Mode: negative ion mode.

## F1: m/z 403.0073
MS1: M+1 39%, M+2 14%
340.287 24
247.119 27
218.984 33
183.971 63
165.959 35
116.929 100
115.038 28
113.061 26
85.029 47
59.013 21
No confident match or formula. Retention 41 s. Energy setting: 20.

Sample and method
Study organism: Mesocricetus auratus
MS platform: Agilent 6545 QTOF
Preparation in this study: Right brain hemisphere snap-frozen, lipids extracted at CEMBIO; reversed-phase UHPLC (Poroshell 120 EC-C18) with Agilent 6545 QTOF-MS, positive and negative ESI, iterative MS/MS.
This injection: chromatography: Reversed phase; Agilent InfinityLab Poroshell 120 EC-C18 (100 x 3mm,2.7um); material: Brain
Study: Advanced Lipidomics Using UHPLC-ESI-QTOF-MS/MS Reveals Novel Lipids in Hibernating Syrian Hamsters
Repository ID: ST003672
